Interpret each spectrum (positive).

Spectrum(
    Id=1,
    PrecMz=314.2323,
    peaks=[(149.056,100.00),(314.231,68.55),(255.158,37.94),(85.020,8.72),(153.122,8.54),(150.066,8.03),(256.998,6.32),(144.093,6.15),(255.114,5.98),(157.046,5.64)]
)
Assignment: The ion is C17H32NO4+. Observed at 201 s.

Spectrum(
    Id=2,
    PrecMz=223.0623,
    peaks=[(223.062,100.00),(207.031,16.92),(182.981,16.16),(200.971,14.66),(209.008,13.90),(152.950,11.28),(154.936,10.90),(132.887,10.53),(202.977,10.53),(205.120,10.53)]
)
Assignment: Reads as siloxane background ion. This scan alone may not settle the call. Observed at 217 s.

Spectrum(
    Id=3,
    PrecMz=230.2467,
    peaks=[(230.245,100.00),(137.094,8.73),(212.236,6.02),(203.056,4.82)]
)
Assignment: Ion formula probably C14H32NO+. Observed at 227 s.

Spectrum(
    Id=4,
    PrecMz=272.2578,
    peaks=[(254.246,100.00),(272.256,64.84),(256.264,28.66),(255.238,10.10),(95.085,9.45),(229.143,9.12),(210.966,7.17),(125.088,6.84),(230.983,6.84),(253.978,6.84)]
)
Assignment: Ion formula probably C16H34NO2+. Observed at 230 s.
Possible structures for C16H33NO2 [M+H]+ (probability): 3-dehydrohexadecasphinganine, CCCCCCCCCCCCCC(=O)C(N)CO: 8% | 2-hydroxy-N-methylpentadecanamide, CCCCCCCCCCCCCC(O)C(=O)NC: 5% | not listed: 87%
Peak formulas, by exact mass: 95.085 = C7H11+ | 254.246 = C16H32NO+ | 272.256 = C16H34NO2+ (precursor)

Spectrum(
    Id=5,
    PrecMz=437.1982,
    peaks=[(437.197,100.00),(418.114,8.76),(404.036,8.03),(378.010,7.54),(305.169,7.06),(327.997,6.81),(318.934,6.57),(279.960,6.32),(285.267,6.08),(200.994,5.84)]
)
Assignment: Ion formula probably C24H30NaO6+. Another ion of the same compound would help confirm this. Observed at 240 s.

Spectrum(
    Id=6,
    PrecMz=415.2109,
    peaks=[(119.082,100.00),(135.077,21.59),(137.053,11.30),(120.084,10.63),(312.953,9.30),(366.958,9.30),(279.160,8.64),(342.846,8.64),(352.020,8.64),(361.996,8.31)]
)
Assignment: Ion formula probably C24H31O6+. Much of the strong signal is not assigned to this ion. Observed at 241 s.

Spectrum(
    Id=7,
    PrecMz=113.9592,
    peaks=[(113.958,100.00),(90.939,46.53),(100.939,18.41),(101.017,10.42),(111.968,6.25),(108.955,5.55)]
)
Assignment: Reads as inorganic or metal-containing ion. This scan alone may not settle the call. Observed at 257 s.

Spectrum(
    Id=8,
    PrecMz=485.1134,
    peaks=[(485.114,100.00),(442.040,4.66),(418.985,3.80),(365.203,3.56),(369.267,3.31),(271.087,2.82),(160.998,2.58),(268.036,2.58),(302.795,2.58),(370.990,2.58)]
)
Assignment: Ion formula probably C23H21F3N2NaO3S+. Another ion of the same compound would help confirm this. Observed at 305 s.

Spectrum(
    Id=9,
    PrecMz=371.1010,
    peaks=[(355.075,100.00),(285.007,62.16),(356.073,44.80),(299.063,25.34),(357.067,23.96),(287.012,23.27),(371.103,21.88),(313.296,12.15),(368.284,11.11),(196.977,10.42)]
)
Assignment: Reads as siloxane background ion. Observed at 326 s.

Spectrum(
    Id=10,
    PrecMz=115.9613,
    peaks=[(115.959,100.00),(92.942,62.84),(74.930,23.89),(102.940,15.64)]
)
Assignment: Reads as inorganic or metal-containing ion. Observed at 332 s.

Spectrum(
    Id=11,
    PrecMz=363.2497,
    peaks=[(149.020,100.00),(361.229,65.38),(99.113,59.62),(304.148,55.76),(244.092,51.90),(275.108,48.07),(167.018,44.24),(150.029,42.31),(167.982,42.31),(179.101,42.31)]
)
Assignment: Ion formula probably C22H35O4+. This scan alone may not settle the call. Much of the strong signal is not assigned to this ion. Observed at 336 s.

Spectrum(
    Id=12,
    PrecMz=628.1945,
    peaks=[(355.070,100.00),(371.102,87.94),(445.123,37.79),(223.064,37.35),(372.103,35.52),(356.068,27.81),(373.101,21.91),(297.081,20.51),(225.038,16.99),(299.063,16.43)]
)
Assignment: Reads as siloxane background ion. This scan alone may not settle the call. Observed at 345 s.

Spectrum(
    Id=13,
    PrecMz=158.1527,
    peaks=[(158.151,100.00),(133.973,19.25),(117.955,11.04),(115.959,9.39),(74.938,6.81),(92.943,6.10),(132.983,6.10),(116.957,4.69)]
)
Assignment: Reads as inorganic or metal-containing ion. Observed at 350 s.

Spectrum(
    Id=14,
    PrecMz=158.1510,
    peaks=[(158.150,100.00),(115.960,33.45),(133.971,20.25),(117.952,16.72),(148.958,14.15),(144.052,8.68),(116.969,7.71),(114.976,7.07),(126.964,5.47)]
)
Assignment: Reads as inorganic or metal-containing ion. This scan alone may not settle the call. Observed at 351 s.

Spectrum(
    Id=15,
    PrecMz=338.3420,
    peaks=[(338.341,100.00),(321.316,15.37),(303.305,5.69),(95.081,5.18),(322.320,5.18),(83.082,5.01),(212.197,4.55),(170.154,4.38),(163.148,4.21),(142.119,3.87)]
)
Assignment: Likely the lipid FA 22:1 amide (C22H43NO, [M+H]+). Observed at 355 s.

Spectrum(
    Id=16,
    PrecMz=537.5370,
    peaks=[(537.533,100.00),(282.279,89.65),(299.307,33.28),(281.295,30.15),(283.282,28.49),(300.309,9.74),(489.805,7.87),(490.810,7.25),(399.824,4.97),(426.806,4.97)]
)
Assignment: [M+H]+ of C34H68N2O2; a weak lead is N-[2-(hexadecanoylamino)ethyl]hexadecanamide, CCCCCCCCCCCCCCCC(=O)NCCNC(=O)CCCCCCCCCCCCCCC or something close to it. This scan alone may not settle the call. Observed at 358 s.
Possible structures for C34H68N2O2 [M+H]+ (probability): N-[2-(hexadecanoylamino)ethyl]hexadecanamide, CCCCCCCCCCCCCCCC(=O)NCCNC(=O)CCCCCCCCCCCCCCC: 62% | not listed: 38%
Peak formulas, by exact mass: 281.295 = C18H37N2+ | 282.279 = C18H36NO+ | 299.307 = C18H39N2O+ | 537.533 = C34H69N2O2+ (precursor)

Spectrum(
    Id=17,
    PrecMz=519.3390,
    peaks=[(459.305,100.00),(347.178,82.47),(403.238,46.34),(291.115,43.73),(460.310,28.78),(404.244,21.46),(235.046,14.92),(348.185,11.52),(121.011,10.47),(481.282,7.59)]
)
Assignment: Ion formula probably C30H49NO4P+. The selected precursor is its M+1 isotope peak. Observed at 359 s.

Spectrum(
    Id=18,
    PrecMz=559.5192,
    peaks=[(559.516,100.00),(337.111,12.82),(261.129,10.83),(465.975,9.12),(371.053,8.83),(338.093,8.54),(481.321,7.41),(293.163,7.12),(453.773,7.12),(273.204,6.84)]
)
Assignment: Ion formula probably C34H68N2NaO2+. Another ion of the same compound would help confirm this. Observed at 359 s.

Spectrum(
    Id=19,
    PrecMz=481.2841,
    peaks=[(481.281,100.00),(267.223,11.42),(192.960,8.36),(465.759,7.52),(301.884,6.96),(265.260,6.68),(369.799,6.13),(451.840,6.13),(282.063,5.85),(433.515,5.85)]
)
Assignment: The ion is C28H43NaO3P+. Another ion of the same compound would help confirm this. Observed at 359 s.

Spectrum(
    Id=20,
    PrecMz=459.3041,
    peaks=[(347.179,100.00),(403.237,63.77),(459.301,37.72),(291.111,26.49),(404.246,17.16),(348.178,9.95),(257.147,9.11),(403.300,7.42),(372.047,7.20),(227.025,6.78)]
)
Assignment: Likely formula C28H43O3P ([M+H]+, ion C28H44O3P+). This scan alone may not settle the call. Observed at 359 s.
Possible structures for C28H43O3P [M+H]+ (probability): bis(2,4-ditert-butylphenyl) hydrogen phosphite, CC(C)(C)c1ccc(OP(O)Oc2ccc(C(C)(C)C)cc2C(C)(C)C)c(C(C)(C)C)c1: 44% | bis(3,5-ditert-butylphenyl) hydrogen phosphite, CC(C)(C)c1cc(OP(O)Oc2cc(C(C)(C)C)cc(C(C)(C)C)c2)cc(C(C)(C)C)c1: 3% | bis(3,4-ditert-butylphenyl) hydrogen phosphite, CC(C)(C)c1ccc(OP(O)Oc2ccc(C(C)(C)C)c(C(C)(C)C)c2)cc1C(C)(C)C: 3% | not listed: 50%
Peak formulas, by exact mass: 291.111 = C16H20O3P+ | 403.237 = C24H36O3P+ | 459.301 = C28H44O3P+ (precursor)

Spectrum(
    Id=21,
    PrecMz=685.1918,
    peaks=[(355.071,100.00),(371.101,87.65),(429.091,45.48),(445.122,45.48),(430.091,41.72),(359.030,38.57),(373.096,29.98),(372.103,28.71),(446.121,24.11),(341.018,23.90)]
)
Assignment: Formula candidates: C37H33O13+, score 0.15. Observed at 364 s.

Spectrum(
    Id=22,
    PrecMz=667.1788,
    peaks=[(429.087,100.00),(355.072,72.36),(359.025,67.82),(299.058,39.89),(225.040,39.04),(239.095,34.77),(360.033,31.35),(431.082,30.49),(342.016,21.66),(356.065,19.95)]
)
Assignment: Reads as siloxane background ion. This scan alone may not settle the call. Observed at 365 s.

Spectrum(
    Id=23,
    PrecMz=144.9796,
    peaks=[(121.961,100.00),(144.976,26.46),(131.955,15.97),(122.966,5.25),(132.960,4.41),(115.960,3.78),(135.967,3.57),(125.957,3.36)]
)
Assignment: Reads as inorganic or metal-containing ion. This scan alone may not settle the call. Observed at 373 s.

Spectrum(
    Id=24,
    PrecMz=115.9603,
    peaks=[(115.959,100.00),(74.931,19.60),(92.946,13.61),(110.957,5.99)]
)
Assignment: Reads as inorganic or metal-containing ion. Observed at 375 s.

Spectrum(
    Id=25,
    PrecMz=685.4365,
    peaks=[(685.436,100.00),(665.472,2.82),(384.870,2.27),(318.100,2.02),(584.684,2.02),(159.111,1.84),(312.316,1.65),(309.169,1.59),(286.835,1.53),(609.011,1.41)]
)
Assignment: The ion is C42H63NaO4P+. Another ion of the same compound would help confirm this. Observed at 380 s.

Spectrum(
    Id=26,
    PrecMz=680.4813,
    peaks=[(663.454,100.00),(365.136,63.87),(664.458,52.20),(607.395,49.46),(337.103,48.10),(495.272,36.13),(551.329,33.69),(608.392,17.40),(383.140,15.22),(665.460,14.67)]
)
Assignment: Tentatively Tris(2,4-di-tert-butylphenyl)phosphate, CC(C)(C)c1ccc(OP(=O)(Oc2ccc(C(C)(C)C)cc2C(C)(C)C)Oc2ccc(C(C)(C)C)cc2C(C)(C)C)c(C(C)(C)C)c1 (C42H63O4P, [M+NH4]+). Observed at 383 s.
Possible structures for C42H63O4P [M+NH4]+ (probability): Tris(2,4-di-tert-butylphenyl)phosphate, CC(C)(C)c1ccc(OP(=O)(Oc2ccc(C(C)(C)C)cc2C(C)(C)C)Oc2ccc(C(C)(C)C)cc2C(C)(C)C)c(C(C)(C)C)c1: 60% | not listed: 40%
Peak formulas, by exact mass: 383.140 = C22H24O4P+ | 551.329 = C34H48O4P+ | 663.454 = C42H64O4P+

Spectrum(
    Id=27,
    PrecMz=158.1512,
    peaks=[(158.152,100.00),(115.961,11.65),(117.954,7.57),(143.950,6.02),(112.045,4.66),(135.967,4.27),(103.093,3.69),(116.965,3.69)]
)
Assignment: Reads as inorganic or metal-containing ion. This scan alone may not settle the call. Observed at 389 s.

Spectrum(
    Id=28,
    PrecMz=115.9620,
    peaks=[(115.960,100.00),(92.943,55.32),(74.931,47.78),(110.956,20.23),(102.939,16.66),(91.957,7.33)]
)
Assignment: Reads as inorganic or metal-containing ion. Observed at 396 s.

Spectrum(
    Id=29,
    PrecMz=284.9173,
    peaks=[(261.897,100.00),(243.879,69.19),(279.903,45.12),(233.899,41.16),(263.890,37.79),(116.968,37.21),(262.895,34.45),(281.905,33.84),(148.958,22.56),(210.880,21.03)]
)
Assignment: Reads as inorganic or metal-containing ion. This scan alone may not settle the call. Observed at 399 s.

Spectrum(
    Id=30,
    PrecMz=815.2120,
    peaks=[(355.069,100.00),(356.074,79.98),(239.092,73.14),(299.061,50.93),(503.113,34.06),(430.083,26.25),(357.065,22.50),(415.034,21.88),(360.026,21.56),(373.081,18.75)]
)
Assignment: Reads as siloxane background ion. Observed at 409 s.

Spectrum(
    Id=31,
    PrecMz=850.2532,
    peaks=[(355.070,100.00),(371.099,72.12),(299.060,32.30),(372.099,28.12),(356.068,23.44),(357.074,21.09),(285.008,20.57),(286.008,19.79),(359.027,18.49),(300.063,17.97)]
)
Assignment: Reads as siloxane background ion. This scan alone may not settle the call. Observed at 409 s.

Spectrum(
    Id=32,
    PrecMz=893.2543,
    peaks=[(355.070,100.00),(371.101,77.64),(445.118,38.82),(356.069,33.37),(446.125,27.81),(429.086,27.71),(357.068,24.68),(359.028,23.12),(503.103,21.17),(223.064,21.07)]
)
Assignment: Reads as siloxane background ion. This scan alone may not settle the call. Observed at 410 s.

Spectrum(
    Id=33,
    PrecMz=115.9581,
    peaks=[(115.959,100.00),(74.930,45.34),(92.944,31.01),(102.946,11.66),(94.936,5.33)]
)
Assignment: Reads as inorganic or metal-containing ion. Observed at 413 s.

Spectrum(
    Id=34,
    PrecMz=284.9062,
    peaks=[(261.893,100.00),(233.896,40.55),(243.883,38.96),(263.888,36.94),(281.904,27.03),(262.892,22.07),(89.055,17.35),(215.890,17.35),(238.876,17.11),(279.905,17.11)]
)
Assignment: Reads as inorganic or metal-containing ion. Observed at 413 s.

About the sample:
Species: Homo sapiens
MS platform: maXis
Clinical group: healthy
Material: urine
Dataset: DrugMetabolism
Keywords: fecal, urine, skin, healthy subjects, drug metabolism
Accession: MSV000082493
